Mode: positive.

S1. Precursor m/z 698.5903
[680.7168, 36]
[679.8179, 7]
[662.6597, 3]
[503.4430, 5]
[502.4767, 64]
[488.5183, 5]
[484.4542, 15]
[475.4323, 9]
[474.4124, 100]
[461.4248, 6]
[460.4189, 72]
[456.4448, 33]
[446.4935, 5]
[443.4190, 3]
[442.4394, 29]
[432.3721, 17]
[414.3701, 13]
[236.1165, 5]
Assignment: Composition C41H80NO7+; not identified further. This scan alone may not settle the call. Observed at 1218 s.

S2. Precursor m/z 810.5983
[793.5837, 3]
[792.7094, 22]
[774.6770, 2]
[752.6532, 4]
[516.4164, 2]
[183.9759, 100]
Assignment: Tentative composition C46H85NO8P+. Likely class: Glycerophospholipids. Confidence 0.80. Observed at 1239 s.

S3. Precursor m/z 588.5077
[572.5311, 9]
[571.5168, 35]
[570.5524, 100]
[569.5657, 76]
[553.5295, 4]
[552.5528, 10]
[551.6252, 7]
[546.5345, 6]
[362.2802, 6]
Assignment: Likely inorganic or metal-containing ion. This scan alone may not settle the call. Confidence 0.78. Observed at 1197 s.

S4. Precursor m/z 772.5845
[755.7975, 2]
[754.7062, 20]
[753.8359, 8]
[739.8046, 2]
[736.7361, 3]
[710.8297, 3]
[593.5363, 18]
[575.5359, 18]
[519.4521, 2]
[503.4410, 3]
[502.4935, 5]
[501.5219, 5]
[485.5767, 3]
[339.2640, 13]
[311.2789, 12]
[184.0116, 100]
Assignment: Tentative composition C43H83NO8P+. This scan alone may not settle the call. Observed at 1240 s.

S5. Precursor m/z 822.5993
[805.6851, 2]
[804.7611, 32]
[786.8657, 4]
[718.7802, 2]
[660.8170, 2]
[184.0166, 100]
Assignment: Tentative composition C47H85NO8P+. This scan alone may not settle the call. Observed at 1207 s.

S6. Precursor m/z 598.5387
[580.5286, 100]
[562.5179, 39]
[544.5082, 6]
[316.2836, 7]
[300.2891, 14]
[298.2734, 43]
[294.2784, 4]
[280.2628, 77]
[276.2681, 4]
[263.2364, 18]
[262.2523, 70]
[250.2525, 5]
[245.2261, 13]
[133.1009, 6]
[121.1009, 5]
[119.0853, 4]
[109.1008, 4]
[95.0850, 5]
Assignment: Tentatively the lipid Cer 36:1;O4 (C36H71NO5, [M+H]+). Confidence 0.59. Observed at 1230 s.
Peaks: 580.5286 C36H70NO4+ loss of H2O; 562.5179 C36H68NO3+ loss of 2 H2O; 544.5082 C36H66NO2+ loss of 3 H2O; 316.2836 C18H38NO3+; 300.2891 C18H38NO2+; 298.2734 C18H36NO2+; 294.2784 C19H36NO+; 280.2628 C18H34NO+; 276.2681 C19H34N+; 263.2364 C18H31O+; 262.2523 C18H32N+; 250.2525 C17H32N+; 245.2261 C18H29+; 133.1009 C10H13+; 121.1009 C9H13+; 119.0853 C9H11+; 95.0850 C7H11+

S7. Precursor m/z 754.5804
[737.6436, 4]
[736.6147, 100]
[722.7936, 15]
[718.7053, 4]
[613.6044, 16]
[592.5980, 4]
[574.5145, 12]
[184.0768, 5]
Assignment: Tentative composition C43H80NO9+. Another ion of the same compound would help confirm this. Much of the strong signal is not assigned to this ion. Observed at 1192 s.

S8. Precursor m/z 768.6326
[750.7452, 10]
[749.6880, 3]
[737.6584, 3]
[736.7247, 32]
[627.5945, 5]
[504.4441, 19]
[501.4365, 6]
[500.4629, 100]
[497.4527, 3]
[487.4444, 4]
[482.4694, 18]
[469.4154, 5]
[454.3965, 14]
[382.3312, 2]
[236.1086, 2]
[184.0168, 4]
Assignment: Tentative composition C45H86NO8+. This scan alone may not settle the call. Observed at 1240 s.

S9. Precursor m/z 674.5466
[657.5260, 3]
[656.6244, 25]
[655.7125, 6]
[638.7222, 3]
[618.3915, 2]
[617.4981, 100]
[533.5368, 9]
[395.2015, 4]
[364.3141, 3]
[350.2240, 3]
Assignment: Tentative composition C38H77NO6P+. This scan alone may not settle the call. Observed at 1214 s.

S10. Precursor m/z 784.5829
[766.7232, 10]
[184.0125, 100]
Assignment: Tentative composition C44H83NO8P+. Likely class: Glycerophospholipids. Confidence 0.81. Observed at 1202 s.

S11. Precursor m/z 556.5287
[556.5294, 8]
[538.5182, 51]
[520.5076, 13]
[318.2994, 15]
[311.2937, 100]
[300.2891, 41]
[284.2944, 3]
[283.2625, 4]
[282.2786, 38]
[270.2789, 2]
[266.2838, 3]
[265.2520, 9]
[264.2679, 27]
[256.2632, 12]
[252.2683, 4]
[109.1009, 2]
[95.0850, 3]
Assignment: Likely formula C34H69NO4 ([M+H]+, ion C34H70NO4+). Likely class: Sphingolipids. Confidence 0.74. Observed at 1211 s.
Peaks: 556.5294 precursor; 538.5182 C34H68NO3+ loss of H2O; 520.5076 C34H66NO2+ loss of 2 H2O; 318.2994 C18H40NO3+; 311.2937 C20H39O2+; 300.2891 C18H38NO2+; 282.2786 C18H36NO+; 265.2520 C18H33O+; 264.2679 C18H34N+; 256.2632 C16H34NO+

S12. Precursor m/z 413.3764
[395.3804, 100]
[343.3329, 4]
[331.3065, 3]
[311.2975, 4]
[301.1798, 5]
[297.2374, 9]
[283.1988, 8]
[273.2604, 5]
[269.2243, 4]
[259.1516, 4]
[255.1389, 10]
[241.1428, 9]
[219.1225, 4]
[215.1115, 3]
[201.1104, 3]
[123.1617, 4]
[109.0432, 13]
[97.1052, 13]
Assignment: Tentative composition C29H49O+. Much of the strong signal is not assigned to this ion. Observed at 1222 s.

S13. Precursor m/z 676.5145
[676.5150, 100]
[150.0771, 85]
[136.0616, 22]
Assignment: Likely inorganic or metal-containing ion. This scan alone may not settle the call. Confidence 0.78. Observed at 1227 s.

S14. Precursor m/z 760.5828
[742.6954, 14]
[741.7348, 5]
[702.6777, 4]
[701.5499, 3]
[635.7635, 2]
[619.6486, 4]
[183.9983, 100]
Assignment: Tentative composition C42H83NO8P+. This scan alone may not settle the call. Much of the strong signal is not assigned to this ion. Observed at 1207 s.

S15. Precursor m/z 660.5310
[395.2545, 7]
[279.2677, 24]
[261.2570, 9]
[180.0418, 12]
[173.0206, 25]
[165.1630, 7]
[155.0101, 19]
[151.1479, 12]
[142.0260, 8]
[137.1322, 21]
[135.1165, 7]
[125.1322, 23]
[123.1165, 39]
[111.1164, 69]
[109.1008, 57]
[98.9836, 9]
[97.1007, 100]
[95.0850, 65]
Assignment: Tentatively the lipid PE O-32:2 (C37H74NO6P, [M+H]+). Confidence 0.59. Observed at 1223 s.
Peaks: 395.2545 C19H40O6P+; 279.2677 C19H35O+; 261.2570 C19H33+; 180.0418 C5H11NO4P+; 173.0206 C3H10O6P+; 165.1630 C12H21+; 155.0101 C3H8O5P+; 151.1479 C11H19+; 142.0260 C2H9NO4P+; 137.1322 C10H17+; 135.1165 C10H15+; 125.1322 C9H17+; 123.1165 C9H15+; 111.1164 C8H15+; 109.1008 C8H13+; 98.9836 H4O4P+; 97.1007 C7H13+; 95.0850 C7H11+

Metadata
Source given for the study: soil microbial community
MS platform: LTQ Orbitrap Velos Pro
Material: arid grassland soil
Method: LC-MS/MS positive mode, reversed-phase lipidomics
Time: 10 min after wet-up
Treatment: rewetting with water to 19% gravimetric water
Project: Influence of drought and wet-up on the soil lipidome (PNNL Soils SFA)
